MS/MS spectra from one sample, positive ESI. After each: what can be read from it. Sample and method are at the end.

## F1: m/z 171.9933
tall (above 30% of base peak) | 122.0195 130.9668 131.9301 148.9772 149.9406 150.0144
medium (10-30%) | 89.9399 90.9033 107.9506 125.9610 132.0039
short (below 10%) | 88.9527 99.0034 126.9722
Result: Likely inorganic or metal-containing ion. (p = 0.80). Eluted at 8.4 min.

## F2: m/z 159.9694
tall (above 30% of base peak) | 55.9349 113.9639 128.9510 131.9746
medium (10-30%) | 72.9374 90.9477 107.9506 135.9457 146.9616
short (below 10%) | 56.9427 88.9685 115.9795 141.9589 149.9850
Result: Likely inorganic or metal-containing ion. (p = 0.80). Eluted at 8.4 min.

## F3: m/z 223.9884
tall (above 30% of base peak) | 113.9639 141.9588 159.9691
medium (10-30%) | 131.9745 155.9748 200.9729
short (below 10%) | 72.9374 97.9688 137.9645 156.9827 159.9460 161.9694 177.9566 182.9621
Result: Likely inorganic or metal-containing ion. (p = 0.80). Eluted at 8.5 min.

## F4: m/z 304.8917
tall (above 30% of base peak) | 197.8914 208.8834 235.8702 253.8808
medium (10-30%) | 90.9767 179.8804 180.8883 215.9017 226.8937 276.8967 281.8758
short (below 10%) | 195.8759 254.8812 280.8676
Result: Likely inorganic or metal-containing ion. (p = 0.80). Eluted at 8.5 min.

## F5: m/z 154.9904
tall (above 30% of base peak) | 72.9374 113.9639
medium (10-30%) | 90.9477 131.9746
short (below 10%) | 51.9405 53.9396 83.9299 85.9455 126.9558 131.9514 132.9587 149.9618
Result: Likely inorganic or metal-containing ion. (p = 0.80). Eluted at 8.5 min.

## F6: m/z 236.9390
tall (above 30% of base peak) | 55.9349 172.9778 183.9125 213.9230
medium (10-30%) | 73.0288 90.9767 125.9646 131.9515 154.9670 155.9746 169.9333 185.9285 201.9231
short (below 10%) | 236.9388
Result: Likely inorganic or metal-containing ion. (p = 0.80). Eluted at 8.5 min.

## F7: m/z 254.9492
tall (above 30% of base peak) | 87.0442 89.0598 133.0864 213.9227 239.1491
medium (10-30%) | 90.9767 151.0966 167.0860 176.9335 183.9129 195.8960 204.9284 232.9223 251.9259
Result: Likely inorganic or metal-containing ion. This scan alone may not settle the call. (p = 0.78). Eluted at 8.5 min.

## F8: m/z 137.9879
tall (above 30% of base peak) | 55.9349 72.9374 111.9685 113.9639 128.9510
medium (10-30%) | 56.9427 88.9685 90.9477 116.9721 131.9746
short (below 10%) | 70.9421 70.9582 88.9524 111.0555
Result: Likely inorganic or metal-containing ion. (p = 0.80). Eluted at 8.6 min.

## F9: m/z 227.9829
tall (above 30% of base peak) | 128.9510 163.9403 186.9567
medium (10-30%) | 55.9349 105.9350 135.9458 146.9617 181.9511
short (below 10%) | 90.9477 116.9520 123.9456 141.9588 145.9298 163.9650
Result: Likely inorganic or metal-containing ion. (p = 0.80). Eluted at 8.6 min.

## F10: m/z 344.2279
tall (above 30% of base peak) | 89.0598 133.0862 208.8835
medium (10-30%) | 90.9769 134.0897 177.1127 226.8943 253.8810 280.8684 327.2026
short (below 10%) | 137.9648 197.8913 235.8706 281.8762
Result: [M+NH4]+ of C14H30O8, probably heptaethylene glycol, OCCOCCOCCOCCOCCOCCOCCO. (p = 0.89). Eluted at 8.6 min.
Peaks:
  89.0598 C4H9O2+ (*CCOCCO)
  133.0862 C6H13O3+ (*CCOCCOCCO)
  177.1127 C8H17O4+ (*CCOCCOCCOCCO)
  327.2026 C14H31O8+
Structure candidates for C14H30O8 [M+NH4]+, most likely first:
  heptaethylene glycol, OCCOCCOCCOCCOCCOCCOCCO 89%
  none of these 11%

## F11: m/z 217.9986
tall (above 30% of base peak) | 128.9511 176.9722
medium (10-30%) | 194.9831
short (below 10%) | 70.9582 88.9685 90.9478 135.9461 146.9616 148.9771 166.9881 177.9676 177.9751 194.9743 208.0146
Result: Likely inorganic or metal-containing ion. (p = 0.80). Eluted at 8.6 min.

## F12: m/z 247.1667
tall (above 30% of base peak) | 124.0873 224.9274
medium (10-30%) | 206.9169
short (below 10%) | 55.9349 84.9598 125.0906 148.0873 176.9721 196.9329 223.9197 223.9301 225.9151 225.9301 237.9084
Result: Tentative composition C12H19N6+. This spectrum alone may not be enough to confirm it. (p = 0.77). Eluted at 8.6 min.
Peaks:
  124.0873 C6H10N3+
  148.0873 C8H10N3+

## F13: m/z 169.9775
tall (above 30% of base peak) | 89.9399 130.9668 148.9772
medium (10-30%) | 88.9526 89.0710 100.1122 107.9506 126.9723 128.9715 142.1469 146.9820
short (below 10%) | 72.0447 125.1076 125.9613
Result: Likely inorganic or metal-containing ion. (p = 0.80). Eluted at 8.6 min.

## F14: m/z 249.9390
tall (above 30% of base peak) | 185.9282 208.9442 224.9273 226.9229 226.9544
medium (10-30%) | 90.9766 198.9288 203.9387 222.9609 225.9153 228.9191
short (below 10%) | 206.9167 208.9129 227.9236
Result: Likely inorganic or metal-containing ion. (p = 0.80). Eluted at 8.6 min.

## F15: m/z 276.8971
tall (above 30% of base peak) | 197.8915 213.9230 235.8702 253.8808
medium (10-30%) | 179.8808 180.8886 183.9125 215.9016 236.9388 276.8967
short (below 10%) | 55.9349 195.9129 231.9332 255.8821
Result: Likely inorganic or metal-containing ion. (p = 0.80). Eluted at 8.6 min.

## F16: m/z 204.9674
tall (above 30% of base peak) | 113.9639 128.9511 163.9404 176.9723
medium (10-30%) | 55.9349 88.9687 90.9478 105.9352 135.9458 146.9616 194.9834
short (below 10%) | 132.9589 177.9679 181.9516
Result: Likely inorganic or metal-containing ion. (p = 0.80). Eluted at 8.7 min.

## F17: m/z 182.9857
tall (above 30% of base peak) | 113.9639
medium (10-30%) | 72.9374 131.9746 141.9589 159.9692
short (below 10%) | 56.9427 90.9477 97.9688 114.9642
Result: Likely inorganic or metal-containing ion. (p = 0.80). Eluted at 8.7 min.

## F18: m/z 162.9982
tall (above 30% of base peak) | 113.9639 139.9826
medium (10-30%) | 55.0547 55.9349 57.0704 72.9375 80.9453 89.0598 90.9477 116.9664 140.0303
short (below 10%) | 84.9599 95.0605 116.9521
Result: Likely inorganic or metal-containing ion. (p = 0.80). Eluted at 8.7 min.

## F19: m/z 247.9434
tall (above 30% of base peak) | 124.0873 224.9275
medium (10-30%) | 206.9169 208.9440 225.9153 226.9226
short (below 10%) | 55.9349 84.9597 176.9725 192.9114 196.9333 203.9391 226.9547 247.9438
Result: Likely inorganic or metal-containing ion. (p = 0.80). Eluted at 8.7 min.

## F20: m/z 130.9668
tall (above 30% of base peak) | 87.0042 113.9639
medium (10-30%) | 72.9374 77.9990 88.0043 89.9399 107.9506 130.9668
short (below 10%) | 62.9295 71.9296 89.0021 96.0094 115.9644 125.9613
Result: Reads as iron adduct ion (FeC2H5NO2+). This scan alone may not settle the call. (p = 0.95). Eluted at 8.7 min.

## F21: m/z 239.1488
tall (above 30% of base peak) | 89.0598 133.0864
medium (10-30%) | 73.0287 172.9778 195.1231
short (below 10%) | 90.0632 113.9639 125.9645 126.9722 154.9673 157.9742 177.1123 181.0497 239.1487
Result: Tentatively pentaethylene glycol, OCCOCCOCCOCCOCCO (C10H22O6, [M+H]+). Class: Organooxygen compounds. This scan alone may not settle the call. (p = 0.66). Eluted at 8.7 min.
Peaks:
  73.0287 C3H5O2+
  89.0598 C4H9O2+
  133.0864 C6H13O3+
  177.1123 C8H17O4+
  195.1231 C8H19O5+
  239.1487 precursor
Structure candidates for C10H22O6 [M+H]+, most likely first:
  pentaethylene glycol, OCCOCCOCCOCCOCCO 66%
  none of these 34%

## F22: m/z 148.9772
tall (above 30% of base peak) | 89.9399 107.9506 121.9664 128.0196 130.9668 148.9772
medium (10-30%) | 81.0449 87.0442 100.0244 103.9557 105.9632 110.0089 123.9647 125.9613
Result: Likely inorganic or metal-containing ion. (p = 0.80). Eluted at 8.7 min.

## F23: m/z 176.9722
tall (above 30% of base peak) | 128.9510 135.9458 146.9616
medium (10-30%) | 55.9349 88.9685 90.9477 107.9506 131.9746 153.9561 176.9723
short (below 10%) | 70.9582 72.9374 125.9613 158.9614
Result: Likely inorganic or metal-containing ion. (p = 0.80). Eluted at 8.8 min.

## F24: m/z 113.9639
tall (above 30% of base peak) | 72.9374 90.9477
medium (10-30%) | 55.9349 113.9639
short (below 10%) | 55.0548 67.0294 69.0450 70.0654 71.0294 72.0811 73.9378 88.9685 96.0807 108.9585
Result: Reads as iron adduct ion (FeC2H4NO+). (p = 0.97). Eluted at 8.8 min.

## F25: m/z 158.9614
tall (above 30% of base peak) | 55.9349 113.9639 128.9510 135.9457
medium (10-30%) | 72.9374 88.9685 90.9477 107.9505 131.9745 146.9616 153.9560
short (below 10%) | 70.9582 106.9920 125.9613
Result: Likely inorganic or metal-containing ion. (p = 0.80). Eluted at 8.8 min.

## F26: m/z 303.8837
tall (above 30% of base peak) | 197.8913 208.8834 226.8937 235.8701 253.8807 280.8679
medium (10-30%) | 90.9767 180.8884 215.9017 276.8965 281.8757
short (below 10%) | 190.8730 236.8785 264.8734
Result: Likely inorganic or metal-containing ion. (p = 0.80). Eluted at 8.9 min.

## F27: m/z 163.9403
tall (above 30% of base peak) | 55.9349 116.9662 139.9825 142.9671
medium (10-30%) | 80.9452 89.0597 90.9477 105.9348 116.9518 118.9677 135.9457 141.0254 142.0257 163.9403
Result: Likely inorganic or metal-containing ion. (p = 0.80). Eluted at 8.9 min.

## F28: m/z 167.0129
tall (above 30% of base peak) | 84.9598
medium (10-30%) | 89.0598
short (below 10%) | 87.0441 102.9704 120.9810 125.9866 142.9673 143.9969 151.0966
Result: Likely inorganic or metal-containing ion. (p = 0.80). Eluted at 8.9 min.

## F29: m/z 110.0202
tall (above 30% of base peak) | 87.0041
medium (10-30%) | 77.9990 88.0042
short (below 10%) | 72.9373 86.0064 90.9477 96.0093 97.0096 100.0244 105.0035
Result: Reads as magnesium adduct ion (MgC2H4N3O+). This scan alone may not settle the call. (p = 0.89). Eluted at 8.9 min.

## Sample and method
Mass spectrometer: Q Exactive
Study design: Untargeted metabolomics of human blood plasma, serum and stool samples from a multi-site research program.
Run type: blank
Title: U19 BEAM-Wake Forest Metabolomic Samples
